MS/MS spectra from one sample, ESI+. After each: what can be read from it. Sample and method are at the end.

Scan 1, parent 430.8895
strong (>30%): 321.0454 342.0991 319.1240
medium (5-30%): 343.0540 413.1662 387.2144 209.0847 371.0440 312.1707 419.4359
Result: Reads as inorganic or metal-containing ion. A better scan would help confirm this. (p = 0.74). Observed at 0.4 min.

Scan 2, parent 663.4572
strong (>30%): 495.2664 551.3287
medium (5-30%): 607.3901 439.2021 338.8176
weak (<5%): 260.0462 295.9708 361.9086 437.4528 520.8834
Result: Likely Tris(2,4-di-tert-butylphenyl)phosphate, CC(C)(C)c1ccc(OP(=O)(Oc2ccc(C(C)(C)C)cc2C(C)(C)C)Oc2ccc(C(C)(C)C)cc2C(C)(C)C)c(C(C)(C)C)c1 (C42H63O4P, [M+H]+). Likely class: Organic phosphoric acids and derivatives. (p = 0.79). Observed at 1.3 min.
Peak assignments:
439.2021 C26H32O4P+
495.2664 C30H40O4P+ loss of C12H24
551.3287 C34H48O4P+ loss of C8H16
607.3901 C38H56O4P+ loss of C4H8
Chance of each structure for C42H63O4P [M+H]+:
0.79 Tris(2,4-di-tert-butylphenyl)phosphate, CC(C)(C)c1ccc(OP(=O)(Oc2ccc(C(C)(C)C)cc2C(C)(C)C)Oc2ccc(C(C)(C)C)cc2C(C)(C)C)c(C(C)(C)C)c1
0.04 tris(3,5-ditert-butylphenyl) phosphate, CC(C)(C)c1cc(OP(=O)(Oc2cc(C(C)(C)C)cc(C(C)(C)C)c2)Oc2cc(C(C)(C)C)cc(C(C)(C)C)c2)cc(C(C)(C)C)c1
0.17 other

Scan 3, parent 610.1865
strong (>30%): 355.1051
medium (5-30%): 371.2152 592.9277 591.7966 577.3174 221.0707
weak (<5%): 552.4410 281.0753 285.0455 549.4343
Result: Ion formula probably C31H25F5N5O3+. (p = 0.51). Observed at 1.4 min.
Peak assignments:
221.0707 C14H9N2O+
281.0753 C21H10F+

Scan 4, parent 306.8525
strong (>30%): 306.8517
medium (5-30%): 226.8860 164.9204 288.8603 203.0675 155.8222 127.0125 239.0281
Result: Reads as inorganic or metal-containing ion. (p = 0.65). Observed at 1.5 min.

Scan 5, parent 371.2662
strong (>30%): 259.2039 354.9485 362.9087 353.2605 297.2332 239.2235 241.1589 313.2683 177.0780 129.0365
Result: Precursor loses C5H8O4 to 239.2235. No confident formula. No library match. Observed at 4.0 min.

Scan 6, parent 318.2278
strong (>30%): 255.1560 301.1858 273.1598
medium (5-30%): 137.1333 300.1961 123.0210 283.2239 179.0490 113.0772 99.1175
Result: Small ions: 137.1333 C10H17+, 99.1175 C7H15+. No confident formula. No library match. Observed at 4.8 min.

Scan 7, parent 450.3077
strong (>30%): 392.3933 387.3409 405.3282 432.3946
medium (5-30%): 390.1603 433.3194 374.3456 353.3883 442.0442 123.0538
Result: No confident formula. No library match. Observed at 5.7 min.

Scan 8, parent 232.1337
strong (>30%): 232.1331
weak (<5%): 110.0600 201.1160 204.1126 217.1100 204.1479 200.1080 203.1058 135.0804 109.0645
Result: Ion formula probably C14H18NO2+. (p = 0.85). Observed at 6.6 min.
Peak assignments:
109.0645 C7H9O+ loss of C7H9NO
110.0600 C6H8NO+ loss of C8H10O
135.0804 C9H11O+ loss of C5H7NO
200.1080 C13H14NO+ loss of CH4O
201.1160 C13H15NO+•
203.1058 C13H15O2+ loss of CH3N
217.1100 C13H15NO2+•
232.1331 C14H18NO2+ (precursor)

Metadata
Sample origin: Homo sapiens
Acquired on: LTQ Orbitrap Velos
Sample: material: primary lung fibroblasts; time: 0 h; method: lipidomics LC-MS/MS, positive mode, HSS T3, LTQ Orbitrap Velos; treatment: mock infection (no virus)
Dataset: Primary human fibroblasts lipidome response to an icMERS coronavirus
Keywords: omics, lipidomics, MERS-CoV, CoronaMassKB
